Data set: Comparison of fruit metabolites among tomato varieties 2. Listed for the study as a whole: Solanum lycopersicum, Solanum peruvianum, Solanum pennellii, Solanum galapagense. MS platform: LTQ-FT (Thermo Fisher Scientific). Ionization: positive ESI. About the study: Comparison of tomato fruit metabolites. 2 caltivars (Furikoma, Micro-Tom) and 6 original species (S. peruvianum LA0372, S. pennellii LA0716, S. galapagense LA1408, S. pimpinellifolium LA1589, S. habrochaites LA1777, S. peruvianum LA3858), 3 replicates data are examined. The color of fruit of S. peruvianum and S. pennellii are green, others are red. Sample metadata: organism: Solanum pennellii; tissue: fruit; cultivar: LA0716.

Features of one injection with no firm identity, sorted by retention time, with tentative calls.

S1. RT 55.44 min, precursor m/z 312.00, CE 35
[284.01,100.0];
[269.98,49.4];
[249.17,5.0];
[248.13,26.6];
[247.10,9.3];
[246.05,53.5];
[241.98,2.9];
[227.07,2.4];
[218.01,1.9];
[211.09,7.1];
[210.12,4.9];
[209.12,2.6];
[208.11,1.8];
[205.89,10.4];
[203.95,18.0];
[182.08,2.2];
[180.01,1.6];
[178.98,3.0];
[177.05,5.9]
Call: Likely inorganic or metal-containing ion. This scan alone may not settle the call.

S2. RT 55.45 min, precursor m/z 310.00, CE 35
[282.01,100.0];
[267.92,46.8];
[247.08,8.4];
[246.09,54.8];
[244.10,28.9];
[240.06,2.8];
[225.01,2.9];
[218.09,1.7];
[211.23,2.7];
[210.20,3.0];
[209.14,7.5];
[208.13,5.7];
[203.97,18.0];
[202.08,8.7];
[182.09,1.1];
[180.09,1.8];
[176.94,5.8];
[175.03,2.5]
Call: Likely inorganic or metal-containing ion. This scan alone may not settle the call.

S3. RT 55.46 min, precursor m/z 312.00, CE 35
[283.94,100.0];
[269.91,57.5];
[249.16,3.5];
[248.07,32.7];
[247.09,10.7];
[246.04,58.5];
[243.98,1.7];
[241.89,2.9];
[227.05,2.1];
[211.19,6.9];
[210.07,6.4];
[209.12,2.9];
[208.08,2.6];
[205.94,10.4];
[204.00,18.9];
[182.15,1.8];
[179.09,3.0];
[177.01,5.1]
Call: Likely inorganic or metal-containing ion. This scan alone may not settle the call.

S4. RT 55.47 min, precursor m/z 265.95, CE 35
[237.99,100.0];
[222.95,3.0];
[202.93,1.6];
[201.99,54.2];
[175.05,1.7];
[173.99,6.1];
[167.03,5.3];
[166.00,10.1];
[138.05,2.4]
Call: Likely inorganic or metal-containing ion. This scan alone may not settle the call.

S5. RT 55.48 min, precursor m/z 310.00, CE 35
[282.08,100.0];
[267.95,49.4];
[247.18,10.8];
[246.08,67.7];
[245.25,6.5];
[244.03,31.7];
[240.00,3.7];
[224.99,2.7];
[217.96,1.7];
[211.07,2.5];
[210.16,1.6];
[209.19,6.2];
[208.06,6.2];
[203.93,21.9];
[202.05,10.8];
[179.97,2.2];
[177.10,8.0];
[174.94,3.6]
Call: Likely inorganic or metal-containing ion. This scan alone may not settle the call.

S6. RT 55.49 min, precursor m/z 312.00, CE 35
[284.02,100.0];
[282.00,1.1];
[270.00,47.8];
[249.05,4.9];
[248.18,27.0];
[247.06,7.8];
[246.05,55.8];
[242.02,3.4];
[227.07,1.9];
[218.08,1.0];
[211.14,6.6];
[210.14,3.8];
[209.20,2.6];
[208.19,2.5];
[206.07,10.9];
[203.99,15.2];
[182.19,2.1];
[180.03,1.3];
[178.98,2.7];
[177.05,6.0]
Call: Likely inorganic or metal-containing ion. This scan alone may not settle the call.

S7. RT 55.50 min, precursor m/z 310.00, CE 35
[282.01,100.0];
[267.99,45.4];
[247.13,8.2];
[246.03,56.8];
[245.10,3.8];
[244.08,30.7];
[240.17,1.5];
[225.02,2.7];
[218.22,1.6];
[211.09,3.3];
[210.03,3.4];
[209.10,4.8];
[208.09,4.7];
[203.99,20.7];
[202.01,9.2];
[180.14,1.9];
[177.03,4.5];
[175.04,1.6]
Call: Likely inorganic or metal-containing ion. This scan alone may not settle the call.

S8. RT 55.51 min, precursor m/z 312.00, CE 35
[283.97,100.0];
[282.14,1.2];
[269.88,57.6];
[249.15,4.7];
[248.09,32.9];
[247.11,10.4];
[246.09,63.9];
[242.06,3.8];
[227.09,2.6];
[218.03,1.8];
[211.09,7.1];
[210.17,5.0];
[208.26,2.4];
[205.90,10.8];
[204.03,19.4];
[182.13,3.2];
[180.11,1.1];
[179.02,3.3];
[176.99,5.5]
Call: Likely inorganic or metal-containing ion. This scan alone may not settle the call.

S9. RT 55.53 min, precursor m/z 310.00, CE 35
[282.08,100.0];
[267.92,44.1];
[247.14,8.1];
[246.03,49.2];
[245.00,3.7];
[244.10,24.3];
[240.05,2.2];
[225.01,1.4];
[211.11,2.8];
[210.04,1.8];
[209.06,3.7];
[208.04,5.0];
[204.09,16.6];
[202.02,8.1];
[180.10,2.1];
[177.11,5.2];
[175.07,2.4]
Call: Likely inorganic or metal-containing ion. This scan alone may not settle the call.

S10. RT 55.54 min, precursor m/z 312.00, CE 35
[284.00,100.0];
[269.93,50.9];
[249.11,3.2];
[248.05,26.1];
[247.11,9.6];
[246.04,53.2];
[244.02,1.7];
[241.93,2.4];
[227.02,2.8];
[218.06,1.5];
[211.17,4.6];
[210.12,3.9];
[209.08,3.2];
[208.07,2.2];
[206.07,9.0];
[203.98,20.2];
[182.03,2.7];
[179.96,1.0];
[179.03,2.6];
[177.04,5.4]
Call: Likely inorganic or metal-containing ion. This scan alone may not settle the call.

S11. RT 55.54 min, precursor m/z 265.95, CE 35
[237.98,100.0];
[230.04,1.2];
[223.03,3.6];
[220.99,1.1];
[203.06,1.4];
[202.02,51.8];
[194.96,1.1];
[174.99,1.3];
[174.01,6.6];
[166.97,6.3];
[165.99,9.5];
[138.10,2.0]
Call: Likely inorganic or metal-containing ion. This scan alone may not settle the call.

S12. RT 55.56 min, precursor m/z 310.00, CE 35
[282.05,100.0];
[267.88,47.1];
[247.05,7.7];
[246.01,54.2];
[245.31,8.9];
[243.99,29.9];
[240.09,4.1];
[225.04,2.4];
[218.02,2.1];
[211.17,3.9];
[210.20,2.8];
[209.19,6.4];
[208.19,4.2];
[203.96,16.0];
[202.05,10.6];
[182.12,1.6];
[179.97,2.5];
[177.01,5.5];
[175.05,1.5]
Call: Likely inorganic or metal-containing ion. This scan alone may not settle the call.

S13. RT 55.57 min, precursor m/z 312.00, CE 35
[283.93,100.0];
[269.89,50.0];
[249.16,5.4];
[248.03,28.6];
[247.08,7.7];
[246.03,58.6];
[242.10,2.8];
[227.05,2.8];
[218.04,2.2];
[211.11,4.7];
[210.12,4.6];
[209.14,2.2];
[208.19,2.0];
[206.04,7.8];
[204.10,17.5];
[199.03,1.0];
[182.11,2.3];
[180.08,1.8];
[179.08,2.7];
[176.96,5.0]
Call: Likely inorganic or metal-containing ion. This scan alone may not settle the call.

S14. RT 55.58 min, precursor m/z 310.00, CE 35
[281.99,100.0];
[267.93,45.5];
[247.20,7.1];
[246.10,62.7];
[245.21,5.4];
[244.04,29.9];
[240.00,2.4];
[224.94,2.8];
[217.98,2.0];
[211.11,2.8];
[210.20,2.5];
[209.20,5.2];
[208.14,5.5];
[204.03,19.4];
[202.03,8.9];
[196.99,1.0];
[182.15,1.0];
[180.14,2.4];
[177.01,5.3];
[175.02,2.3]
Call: Likely inorganic or metal-containing ion. This scan alone may not settle the call.

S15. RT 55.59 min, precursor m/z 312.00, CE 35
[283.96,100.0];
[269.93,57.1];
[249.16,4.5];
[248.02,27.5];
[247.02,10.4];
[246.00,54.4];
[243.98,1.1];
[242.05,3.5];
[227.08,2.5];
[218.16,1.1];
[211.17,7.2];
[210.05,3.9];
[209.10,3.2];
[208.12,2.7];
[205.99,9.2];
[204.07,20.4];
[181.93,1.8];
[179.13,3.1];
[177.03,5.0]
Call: Likely inorganic or metal-containing ion. This scan alone may not settle the call.
